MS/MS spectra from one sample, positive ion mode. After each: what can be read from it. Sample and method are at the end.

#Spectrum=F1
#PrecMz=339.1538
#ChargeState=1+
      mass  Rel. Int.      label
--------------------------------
   70.0655          8   C4H8N+
   84.0810         11  C5H10N+
   87.0442          7  C4H7O2+
   88.0440          6
  116.0707         12 C5H10NO2+
  128.0706         17 C6H10NO2+
  205.0962         12 C11H13N2O2+ (C5H10O4 lost)
  321.1081          8
  321.1454          7 C16H21N2O5+ (H2O lost)
  339.1555        100 precursor
Annotation: Ion formula probably C16H23N2O6+. A better scan would help confirm this. Confidence 0.59. RT 30 s.

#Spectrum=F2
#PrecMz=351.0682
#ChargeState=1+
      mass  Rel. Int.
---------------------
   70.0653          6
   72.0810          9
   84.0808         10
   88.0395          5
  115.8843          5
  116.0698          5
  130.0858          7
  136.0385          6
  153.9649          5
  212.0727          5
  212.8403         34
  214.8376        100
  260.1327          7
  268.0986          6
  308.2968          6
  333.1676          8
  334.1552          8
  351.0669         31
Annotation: Low-mass fragments fit 130.0858 C6H12NO2+, 88.0395 C3H6NO2+, 84.0808 C5H10N+, 72.0810 C4H10N+, 70.0653 C4H8N+. RT 18 s.

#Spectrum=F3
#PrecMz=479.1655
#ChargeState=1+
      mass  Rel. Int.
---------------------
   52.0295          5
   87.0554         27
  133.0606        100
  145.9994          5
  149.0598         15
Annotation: Formula candidates: C22H27N2O10+, score 0.56. Under C22H27N2O10+: fragments: 149.0598 C9H9O2+, 133.0606 C4H9N2O3+, 87.0554 C3H7N2O+. RT 139 s.

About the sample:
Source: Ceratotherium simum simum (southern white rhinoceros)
Instrument: Q Exactive
Sex: female
Health: healthy
Method: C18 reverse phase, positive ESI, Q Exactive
Latitude and longitude as deposited: 32.88 N, 117.23 W
Extract: methanol-water (1:1)
Material: feces
Setting: zoo
Project: SD Zoo - Rhino fecal samples 2019
